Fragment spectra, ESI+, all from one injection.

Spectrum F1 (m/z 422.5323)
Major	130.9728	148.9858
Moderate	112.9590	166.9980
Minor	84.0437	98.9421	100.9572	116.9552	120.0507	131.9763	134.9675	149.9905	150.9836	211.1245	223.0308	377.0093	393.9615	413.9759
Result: Likely inorganic or metal-containing ion. Retention time: 4.0 min.

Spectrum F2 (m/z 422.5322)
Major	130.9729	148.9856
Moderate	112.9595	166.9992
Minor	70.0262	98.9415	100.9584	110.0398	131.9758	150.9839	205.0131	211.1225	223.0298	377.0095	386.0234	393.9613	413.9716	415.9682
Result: Likely inorganic or metal-containing ion. Retention time: 4.1 min.

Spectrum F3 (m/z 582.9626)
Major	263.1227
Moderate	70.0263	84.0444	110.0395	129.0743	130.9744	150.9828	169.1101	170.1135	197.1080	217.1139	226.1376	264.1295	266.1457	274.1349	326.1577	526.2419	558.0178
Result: Small ions: 84.0444 C4H6NO+. Retention time: 4.1 min.

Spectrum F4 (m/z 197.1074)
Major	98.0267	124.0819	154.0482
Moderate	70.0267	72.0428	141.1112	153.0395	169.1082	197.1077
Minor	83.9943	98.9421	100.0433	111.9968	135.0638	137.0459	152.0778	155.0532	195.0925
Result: No annotation. Retention time: 4.5 min.

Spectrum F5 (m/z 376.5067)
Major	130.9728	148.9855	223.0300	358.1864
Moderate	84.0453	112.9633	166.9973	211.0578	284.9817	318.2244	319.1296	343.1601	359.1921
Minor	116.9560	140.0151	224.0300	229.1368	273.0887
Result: Likely inorganic or metal-containing ion. This scan alone may not settle the call. Retention time: 4.6 min.

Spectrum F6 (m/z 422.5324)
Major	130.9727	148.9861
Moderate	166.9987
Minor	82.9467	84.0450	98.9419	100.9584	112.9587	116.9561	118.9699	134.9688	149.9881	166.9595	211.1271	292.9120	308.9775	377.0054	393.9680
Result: Likely inorganic or metal-containing ion. Retention time: 4.6 min.

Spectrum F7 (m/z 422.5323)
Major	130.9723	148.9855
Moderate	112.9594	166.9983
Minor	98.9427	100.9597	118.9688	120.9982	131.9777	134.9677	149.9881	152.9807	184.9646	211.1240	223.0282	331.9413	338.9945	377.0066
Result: Likely inorganic or metal-containing ion. Retention time: 4.6 min.

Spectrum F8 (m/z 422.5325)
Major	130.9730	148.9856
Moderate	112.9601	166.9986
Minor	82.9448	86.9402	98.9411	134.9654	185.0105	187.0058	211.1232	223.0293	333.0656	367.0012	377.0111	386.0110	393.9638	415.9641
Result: Likely inorganic or metal-containing ion. Retention time: 4.6 min.

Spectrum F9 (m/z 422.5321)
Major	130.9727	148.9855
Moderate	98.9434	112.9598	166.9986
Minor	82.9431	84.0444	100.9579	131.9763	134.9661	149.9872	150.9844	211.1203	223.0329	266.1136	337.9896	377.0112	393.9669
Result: Likely inorganic or metal-containing ion. Retention time: 4.7 min.

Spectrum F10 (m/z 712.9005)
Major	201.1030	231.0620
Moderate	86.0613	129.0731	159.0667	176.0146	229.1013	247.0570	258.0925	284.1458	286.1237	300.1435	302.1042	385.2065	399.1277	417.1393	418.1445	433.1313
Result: Small ions: 159.0667 C8H7N4+. Retention time: 4.7 min.

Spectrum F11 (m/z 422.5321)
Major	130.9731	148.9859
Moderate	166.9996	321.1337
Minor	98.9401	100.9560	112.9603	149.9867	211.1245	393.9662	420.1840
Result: Likely inorganic or metal-containing ion. This scan alone may not settle the call. Retention time: 5.2 min.

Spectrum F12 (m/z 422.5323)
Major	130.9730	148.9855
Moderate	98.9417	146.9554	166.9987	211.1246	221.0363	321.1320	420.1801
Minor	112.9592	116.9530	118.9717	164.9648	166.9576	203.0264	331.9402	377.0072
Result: Likely inorganic or metal-containing ion. This scan alone may not settle the call. Retention time: 5.2 min.

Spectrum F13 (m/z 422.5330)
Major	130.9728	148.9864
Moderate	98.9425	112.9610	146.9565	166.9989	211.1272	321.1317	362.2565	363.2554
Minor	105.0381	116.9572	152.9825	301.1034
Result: Likely inorganic or metal-containing ion. This scan alone may not settle the call. Retention time: 5.2 min.

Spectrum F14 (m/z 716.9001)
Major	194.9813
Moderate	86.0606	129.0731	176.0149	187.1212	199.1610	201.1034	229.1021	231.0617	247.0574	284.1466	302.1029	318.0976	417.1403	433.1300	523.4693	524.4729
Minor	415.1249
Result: Small ions: 86.0606 C4H8NO+. Retention time: 5.4 min.

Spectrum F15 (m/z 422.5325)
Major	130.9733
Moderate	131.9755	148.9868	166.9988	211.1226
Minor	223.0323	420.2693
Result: Likely inorganic or metal-containing ion. Retention time: 5.4 min.

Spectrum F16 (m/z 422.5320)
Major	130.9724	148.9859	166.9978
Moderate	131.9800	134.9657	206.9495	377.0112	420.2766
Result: Likely inorganic or metal-containing ion. Retention time: 5.5 min.

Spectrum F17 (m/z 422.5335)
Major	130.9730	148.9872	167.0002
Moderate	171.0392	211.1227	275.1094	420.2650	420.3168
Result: Likely inorganic or metal-containing ion. Retention time: 5.5 min.

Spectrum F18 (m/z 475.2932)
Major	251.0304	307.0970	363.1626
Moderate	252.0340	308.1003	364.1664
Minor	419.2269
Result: Ion formula probably C26H35N8O+. Another ion of the same compound would help confirm this. Some main peaks are unassigned, so the spectrum may be mixed. Retention time: 5.7 min.

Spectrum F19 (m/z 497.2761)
Major	497.2745 [precursor]
Moderate	441.2111 [C22H26N8NaO+ (loss of C4H8)]	442.2140
Minor	132.0758	235.0307	308.0973	385.1454	443.2195
Result: Ion formula probably C26H34N8NaO+. This scan alone may not settle the call. Retention time: 5.7 min.

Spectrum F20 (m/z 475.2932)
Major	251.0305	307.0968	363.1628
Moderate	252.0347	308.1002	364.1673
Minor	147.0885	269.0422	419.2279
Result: Ion formula probably C26H35N8O+. Another ion of the same compound would help confirm this. Some main peaks are unassigned, so the spectrum may be mixed. Retention time: 5.7 min.

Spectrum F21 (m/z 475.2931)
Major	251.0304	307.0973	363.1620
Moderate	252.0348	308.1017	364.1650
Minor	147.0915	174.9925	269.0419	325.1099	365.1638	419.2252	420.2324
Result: Ion formula probably C26H35N8O+. Another ion of the same compound would help confirm this. Some main peaks are unassigned, so the spectrum may be mixed. Retention time: 5.7 min.

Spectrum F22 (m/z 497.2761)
Major	497.2746 [precursor]
Moderate	441.2133 [C23H29N4O5+ (loss of C4H8)]
Minor	442.2185	443.2171
Result: Ion formula probably C27H37N4O5+. This scan alone may not settle the call. Retention time: 5.8 min.

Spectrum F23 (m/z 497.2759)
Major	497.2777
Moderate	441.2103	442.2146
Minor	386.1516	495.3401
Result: Ion formula probably C27H37N4O5+. This scan alone may not settle the call. Retention time: 5.8 min.

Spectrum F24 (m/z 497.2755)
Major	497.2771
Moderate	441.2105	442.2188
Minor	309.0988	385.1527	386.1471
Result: Ion formula probably C27H37N4O5+. This scan alone may not settle the call. Retention time: 5.8 min.

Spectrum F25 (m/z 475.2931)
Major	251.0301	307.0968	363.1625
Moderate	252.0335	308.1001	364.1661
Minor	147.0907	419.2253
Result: Ion formula probably C26H35N8O+. Another ion of the same compound would help confirm this. Some main peaks are unassigned, so the spectrum may be mixed. Retention time: 5.9 min.

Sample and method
Organism: Roseomonas sp.
MS platform: impact HD
Material: culture extract of skin isolate
Extract: SPE HLB, 100% MeOH elution
Medium: TSB
Setting: human skin isolate
Study: Human Skin Microbiome Isolates
